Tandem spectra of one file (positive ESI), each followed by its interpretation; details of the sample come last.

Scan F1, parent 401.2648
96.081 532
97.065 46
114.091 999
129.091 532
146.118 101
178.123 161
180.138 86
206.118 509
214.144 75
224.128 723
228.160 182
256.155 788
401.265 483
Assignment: Tentatively COC(=O)CCCCCNC(=O)CCCCC(=O)NCCCCCC(=O)OC (C20H36N2O6, [M+H]+). Class: Fatty Acyls. Confidence 0.63. Elutes at 382 s.
Ranked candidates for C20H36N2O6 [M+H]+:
0.63 COC(=O)CCCCCNC(=O)CCCCC(=O)NCCCCCC(=O)OC
0.37 other
Annotated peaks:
96.081 = C6H10N+
97.065 = C6H9O+
114.091 = C6H12NO+
129.091 = C7H13O2+
146.118 = C7H16NO2+
178.123 = C11H16NO+
180.138 = C11H18NO+
206.118 = C12H16NO2+ loss of C8H21NO4
214.144 = C11H20NO3+ loss of C9H17NO3
224.128 = C12H18NO3+ loss of C8H19NO3
228.160 = C12H22NO3+ loss of C8H15NO3
256.155 = C13H22NO4+ loss of C7H15NO2
401.265 = C20H37N2O6+ (precursor)

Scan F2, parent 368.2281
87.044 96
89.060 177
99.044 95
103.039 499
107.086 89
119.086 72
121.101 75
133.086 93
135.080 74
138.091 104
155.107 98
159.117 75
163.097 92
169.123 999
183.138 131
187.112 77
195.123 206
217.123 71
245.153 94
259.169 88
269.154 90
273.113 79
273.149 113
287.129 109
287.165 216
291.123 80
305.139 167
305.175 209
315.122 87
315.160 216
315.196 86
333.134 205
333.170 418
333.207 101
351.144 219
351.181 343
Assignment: C16H34NO8+; most likely C16H30O8 as [M+NH4]+. No structure assigned. Elutes at 387 s.

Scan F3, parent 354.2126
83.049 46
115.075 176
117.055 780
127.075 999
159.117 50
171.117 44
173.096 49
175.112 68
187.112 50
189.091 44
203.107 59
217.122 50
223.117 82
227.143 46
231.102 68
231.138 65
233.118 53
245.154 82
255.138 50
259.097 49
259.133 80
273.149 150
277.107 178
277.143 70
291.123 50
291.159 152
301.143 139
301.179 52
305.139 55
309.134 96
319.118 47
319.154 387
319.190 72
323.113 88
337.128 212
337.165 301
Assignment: Tentative composition C15H32NO8+. Confidence 0.56. Elutes at 393 s.
Annotated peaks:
83.049 = C5H7O+
115.075 = C6H11O2+
117.055 = C5H9O3+
127.075 = C7H11O2+
159.117 = C12H15+ loss of C3H17NO8
171.117 = C13H15+ loss of C2H17NO8
173.096 = C12H13O+ loss of C3H19NO7
175.112 = C12H15O+ loss of C3H17NO7
187.112 = C13H15O+ loss of C2H17NO7
189.091 = C12H13O2+ loss of C3H19NO6
223.117 = C9H19O6+ loss of C6H13NO2

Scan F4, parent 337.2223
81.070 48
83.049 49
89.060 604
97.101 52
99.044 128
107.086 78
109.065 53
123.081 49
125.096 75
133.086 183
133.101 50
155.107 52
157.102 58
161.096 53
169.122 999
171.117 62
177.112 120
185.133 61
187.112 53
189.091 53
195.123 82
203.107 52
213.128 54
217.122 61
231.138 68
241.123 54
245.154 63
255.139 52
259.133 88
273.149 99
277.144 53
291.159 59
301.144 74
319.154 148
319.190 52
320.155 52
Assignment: C16H33O7+; most likely C16H32O7 as [M+H]+. No structure assigned. Confidence 0.90. Elutes at 376 s.
Annotated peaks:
81.070 = C6H9+
83.049 = C5H7O+
89.060 = C4H9O2+
97.101 = C7H13+
99.044 = C5H7O2+
107.086 = C8H11+
109.065 = C7H9O+
123.081 = C8H11O+
125.096 = C8H13O+
133.086 = C6H13O3+
133.101 = C10H13+
155.107 = C9H15O2+ loss of C7H18O5
157.102 = C12H13+ loss of C4H20O7
161.096 = C11H13O+ loss of C5H20O6
169.122 = C10H17O2+ loss of C6H16O5
171.117 = C13H15+ loss of C3H18O7
177.112 = C8H17O4+ loss of C8H16O3
185.133 = C14H17+ loss of C2H16O7
195.123 = C8H19O5+ loss of C8H14O2

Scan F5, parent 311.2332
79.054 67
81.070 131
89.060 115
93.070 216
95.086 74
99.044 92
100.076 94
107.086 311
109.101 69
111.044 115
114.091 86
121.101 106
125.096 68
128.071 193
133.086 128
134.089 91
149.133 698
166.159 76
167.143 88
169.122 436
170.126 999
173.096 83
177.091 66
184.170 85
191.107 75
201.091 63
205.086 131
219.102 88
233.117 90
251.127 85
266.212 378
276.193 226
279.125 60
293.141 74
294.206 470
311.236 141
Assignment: Tentative composition C17H31N2O3+. Confidence 0.84. Elutes at 393 s.
Annotated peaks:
79.054 = C6H7+
81.070 = C6H9+
93.070 = C7H9+
95.086 = C7H11+
99.044 = C5H7O2+
100.076 = C5H10NO+
107.086 = C8H11+
109.101 = C8H13+
111.044 = C6H7O2+
114.091 = C6H12NO+ loss of C11H19NO2
121.101 = C9H13+ loss of C8H18N2O3
125.096 = C8H13O+ loss of C9H18N2O2
128.071 = C6H10NO2+ loss of C11H21NO
149.133 = C11H17+ loss of C6H14N2O3
166.159 = C11H20N+ loss of C6H11NO3
167.143 = C11H19O+ loss of C6H12N2O2
169.122 = C10H17O2+ loss of C7H14N2O
184.170 = C11H22NO+ loss of C6H9NO2
266.212 = C16H28NO2+ loss of CH3NO
294.206 = C17H28NO3+ loss of NH3
311.236 = C17H31N2O3+ (precursor)

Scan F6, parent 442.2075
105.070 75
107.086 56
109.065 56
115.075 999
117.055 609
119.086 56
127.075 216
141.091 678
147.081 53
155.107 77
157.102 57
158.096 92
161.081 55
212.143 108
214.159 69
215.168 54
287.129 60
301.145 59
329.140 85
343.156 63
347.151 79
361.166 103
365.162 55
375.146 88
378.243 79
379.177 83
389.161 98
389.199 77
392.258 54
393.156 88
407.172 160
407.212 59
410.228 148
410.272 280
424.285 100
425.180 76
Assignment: C21H32NO9+; most likely C21H28O9 as [M+NH4]+. No structure assigned. Confidence 0.88. Elutes at 383 s.
Annotated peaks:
105.070 = C8H9+
107.086 = C8H11+
109.065 = C7H9O+
115.075 = C6H11O2+
117.055 = C5H9O3+
119.086 = C9H11+
127.075 = C7H11O2+
141.091 = C8H13O2+
147.081 = C10H11O+
155.107 = C9H15O2+
157.102 = C12H13+
158.096 = C11H12N+
161.081 = C7H13O4+
212.143 = C15H18N+
214.159 = C15H20N+
425.180 = C21H29O9+ loss of NH3

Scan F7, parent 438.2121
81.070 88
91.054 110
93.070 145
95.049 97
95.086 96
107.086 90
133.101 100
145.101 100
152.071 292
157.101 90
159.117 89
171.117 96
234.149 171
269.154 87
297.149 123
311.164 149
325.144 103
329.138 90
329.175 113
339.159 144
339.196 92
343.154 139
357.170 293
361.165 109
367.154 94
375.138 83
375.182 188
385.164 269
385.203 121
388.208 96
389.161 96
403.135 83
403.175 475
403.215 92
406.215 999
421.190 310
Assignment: Ion formula C22H32NO8+; adduct and structure open. Confidence 0.99. Elutes at 378 s.
Annotated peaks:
81.070 = C6H9+
91.054 = C7H7+
93.070 = C7H9+
95.049 = C6H7O+
95.086 = C7H11+
107.086 = C8H11+
133.101 = C10H13+
145.101 = C11H13+
152.071 = C8H10NO2+
157.101 = C12H13+
159.117 = C12H15+
171.117 = C13H15+
234.149 = C14H20NO2+
269.154 = C18H21O2+ loss of C4H11NO6
297.149 = C19H21O3+ loss of C3H11NO5
311.164 = C20H23O3+ loss of C2H9NO5
325.144 = C20H21O4+ loss of C2H11NO4
329.138 = C19H21O5+ loss of C3H11NO3
329.175 = C20H25O4+ loss of C2H7NO4
339.159 = C21H23O4+ loss of CH9NO4
343.154 = C20H23O5+ loss of C2H9NO3
357.170 = C21H25O5+ loss of CH7NO3
361.165 = C20H25O6+ loss of C2H7NO2
367.154 = C22H23O5+ loss of H9NO3
385.164 = C22H25O6+ loss of 2 H2O + NH3
403.175 = C22H27O7+ loss of H2O + NH3

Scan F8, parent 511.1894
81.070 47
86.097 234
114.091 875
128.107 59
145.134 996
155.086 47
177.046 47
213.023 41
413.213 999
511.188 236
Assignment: Neutral losses: H3PO4 to 413.213. Small ions: 145.134 C7H17N2O+, 128.107 C7H14NO+, 114.091 C6H12NO+, 86.097 C5H12N+. Often a marker: 86.097 (leucine or isoleucine immonium); isomers are possible. No formula scored well. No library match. Elutes at 380 s.

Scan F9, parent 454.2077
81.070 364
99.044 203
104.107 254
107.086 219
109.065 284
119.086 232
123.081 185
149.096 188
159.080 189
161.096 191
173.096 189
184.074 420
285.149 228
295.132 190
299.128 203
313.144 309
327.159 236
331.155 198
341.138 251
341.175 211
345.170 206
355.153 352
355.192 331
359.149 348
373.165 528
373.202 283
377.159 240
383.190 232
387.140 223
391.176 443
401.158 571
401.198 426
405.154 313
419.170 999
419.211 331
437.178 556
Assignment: Neutral losses: H2O + NH3 to 419.170. Small ions: 149.096 C10H13O+, 123.081 C8H11O+, 119.086 C9H11+, 109.065 C7H9O+, 107.086 C8H11+, 104.107 C5H14NO+, 99.044 C5H7O2+, 81.070 C6H9+. Often a marker: 104.107 (choline); isomers are possible. No formula scored well. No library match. Elutes at 376 s.

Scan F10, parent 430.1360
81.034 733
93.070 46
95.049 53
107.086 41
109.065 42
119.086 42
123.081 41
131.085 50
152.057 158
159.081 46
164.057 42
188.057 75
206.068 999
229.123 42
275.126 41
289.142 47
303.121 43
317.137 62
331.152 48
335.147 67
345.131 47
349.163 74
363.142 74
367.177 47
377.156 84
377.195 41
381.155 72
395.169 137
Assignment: Small ions: 131.085 C10H11+, 95.049 C6H7O+, 81.034 C5H5O+. No formula scored well. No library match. Elutes at 384 s.

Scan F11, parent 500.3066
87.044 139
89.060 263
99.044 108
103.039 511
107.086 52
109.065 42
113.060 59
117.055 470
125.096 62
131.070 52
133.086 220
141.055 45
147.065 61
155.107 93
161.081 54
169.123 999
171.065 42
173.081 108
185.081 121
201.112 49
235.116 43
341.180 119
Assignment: C22H46NO11+; most likely C22H42O11 as [M+NH4]+. No structure assigned. Confidence 0.85. Elutes at 387 s.
Annotated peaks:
87.044 = C4H7O2+
89.060 = C4H9O2+
99.044 = C5H7O2+
103.039 = C4H7O3+
107.086 = C8H11+
109.065 = C7H9O+
113.060 = C6H9O2+
117.055 = C5H9O3+
125.096 = C8H13O+
131.070 = C6H11O3+
133.086 = C6H13O3+
141.055 = C7H9O3+
147.065 = C6H11O4+
155.107 = C9H15O2+
161.081 = C7H13O4+
169.123 = C10H17O2+
171.065 = C8H11O4+
173.081 = C8H13O4+
185.081 = C9H13O4+
201.112 = C10H17O4+

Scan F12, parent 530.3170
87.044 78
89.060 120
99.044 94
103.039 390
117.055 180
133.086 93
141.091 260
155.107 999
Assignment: C23H48NO12+; most likely C23H44O12 as [M+NH4]+. No structure assigned. Confidence 0.79. Elutes at 369 s.
Annotated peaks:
87.044 = C4H7O2+
89.060 = C4H9O2+
99.044 = C5H7O2+
103.039 = C4H7O3+
117.055 = C5H9O3+
133.086 = C6H13O3+
141.091 = C8H13O2+
155.107 = C9H15O2+

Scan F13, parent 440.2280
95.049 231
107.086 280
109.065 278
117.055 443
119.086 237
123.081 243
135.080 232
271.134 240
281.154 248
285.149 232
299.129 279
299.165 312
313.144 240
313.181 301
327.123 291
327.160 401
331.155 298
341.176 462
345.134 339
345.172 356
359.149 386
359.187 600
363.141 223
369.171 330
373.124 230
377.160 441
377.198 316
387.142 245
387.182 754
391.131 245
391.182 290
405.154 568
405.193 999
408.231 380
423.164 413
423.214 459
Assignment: C22H34NO8+; most likely C22H30O8 as [M+NH4]+. No structure assigned. Elutes at 385 s.

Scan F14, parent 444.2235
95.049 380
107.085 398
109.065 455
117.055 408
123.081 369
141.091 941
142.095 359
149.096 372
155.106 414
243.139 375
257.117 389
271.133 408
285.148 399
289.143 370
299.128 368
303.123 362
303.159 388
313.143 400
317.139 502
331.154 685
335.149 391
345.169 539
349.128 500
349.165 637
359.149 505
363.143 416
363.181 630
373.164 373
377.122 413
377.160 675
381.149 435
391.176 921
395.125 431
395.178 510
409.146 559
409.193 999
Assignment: C21H34NO9+; most likely C21H30O9 as [M+NH4]+. No structure assigned. Confidence 0.94. Elutes at 380 s.
Annotated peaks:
95.049 = C6H7O+
107.085 = C8H11+
109.065 = C7H9O+
117.055 = C5H9O3+
123.081 = C8H11O+
141.091 = C8H13O2+
149.096 = C10H13O+
155.106 = C9H15O2+
243.139 = C16H19O2+
285.148 = C18H21O3+ loss of C3H13NO6
299.128 = C18H19O4+ loss of C3H15NO5
303.159 = C18H23O4+ loss of C3H11NO5
313.143 = C19H21O4+ loss of C2H13NO5
317.139 = C18H21O5+ loss of C3H13NO4
331.154 = C19H23O5+ loss of C2H11NO4
335.149 = C18H23O6+ loss of C3H11NO3
345.169 = C20H25O5+ loss of CH9NO4
349.128 = C18H21O7+ loss of C3H13NO2
349.165 = C19H25O6+ loss of C2H9NO3
359.149 = C20H23O6+ loss of CH11NO3
363.143 = C19H23O7+ loss of C2H11NO2
363.181 = C20H27O6+ loss of CH7NO3
373.164 = C21H25O6+ loss of H9NO3
377.160 = C20H25O7+ loss of CH9NO2
391.176 = C21H27O7+ loss of 2 H2O + NH3

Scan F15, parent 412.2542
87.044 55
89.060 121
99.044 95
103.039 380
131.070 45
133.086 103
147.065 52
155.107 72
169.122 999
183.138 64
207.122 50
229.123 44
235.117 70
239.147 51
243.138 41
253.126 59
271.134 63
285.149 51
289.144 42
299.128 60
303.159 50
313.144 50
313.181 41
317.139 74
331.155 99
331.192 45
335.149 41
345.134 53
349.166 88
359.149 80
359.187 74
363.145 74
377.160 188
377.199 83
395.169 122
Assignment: C18H38NO9+; most likely C18H34O9 as [M+NH4]+. No structure assigned. Class: Carboxylic acids and derivatives. Confidence 0.89. Elutes at 394 s.
Annotated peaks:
87.044 = C4H7O2+
89.060 = C4H9O2+
99.044 = C5H7O2+
103.039 = C4H7O3+
131.070 = C6H11O3+
133.086 = C6H13O3+
147.065 = C6H11O4+
155.107 = C9H15O2+
169.122 = C10H17O2+
183.138 = C11H19O2+
207.122 = C9H19O5+
235.117 = C10H19O6+ loss of C8H19NO3

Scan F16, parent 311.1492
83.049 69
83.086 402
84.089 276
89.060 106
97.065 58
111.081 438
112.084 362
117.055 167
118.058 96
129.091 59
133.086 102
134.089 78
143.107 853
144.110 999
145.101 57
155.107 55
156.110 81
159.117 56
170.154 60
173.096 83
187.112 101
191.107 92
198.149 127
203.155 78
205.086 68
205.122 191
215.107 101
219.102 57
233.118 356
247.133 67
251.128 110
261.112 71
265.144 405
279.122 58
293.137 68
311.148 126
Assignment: C16H23O6+; most likely C16H22O6 as [M+H]+. No structure assigned. Confidence 0.89. Elutes at 386 s.
Annotated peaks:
83.049 = C5H7O+
83.086 = C6H11+
89.060 = C4H9O2+
97.065 = C6H9O+
111.081 = C7H11O+
117.055 = C5H9O3+ loss of C11H14O3
129.091 = C7H13O2+ loss of C9H10O4
133.086 = C6H13O3+ loss of C10H10O3
143.107 = C8H15O2+ loss of C8H8O4
145.101 = C11H13+ loss of C5H10O6
155.107 = C9H15O2+ loss of C7H8O4
159.117 = C12H15+ loss of C4H8O6
173.096 = C12H13O+ loss of C4H10O5
187.112 = C13H15O+ loss of C3H8O5
191.107 = C12H15O2+ loss of C4H8O4
205.086 = C12H13O3+ loss of C4H10O3
205.122 = C13H17O2+ loss of C3H6O4
215.107 = C14H15O2+ loss of C2H8O4
219.102 = C13H15O3+ loss of C3H8O3
233.118 = C14H17O3+ loss of C2H6O3
247.133 = C15H19O3+ loss of CH2O2 + H2O
251.128 = C14H19O4+ loss of C2H4O2
261.112 = C15H17O4+ loss of CH6O2
265.144 = C15H21O4+ loss of CH2O2
279.122 = C15H19O5+ loss of CH4O
311.148 = C16H23O6+ (precursor)

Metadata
Source given for the study: Ocean Environmental Samples
MS platform: Q Exactive
Study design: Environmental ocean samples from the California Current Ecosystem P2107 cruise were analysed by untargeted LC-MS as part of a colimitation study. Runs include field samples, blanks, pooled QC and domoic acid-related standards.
Sample: method: Q Exactive
Project: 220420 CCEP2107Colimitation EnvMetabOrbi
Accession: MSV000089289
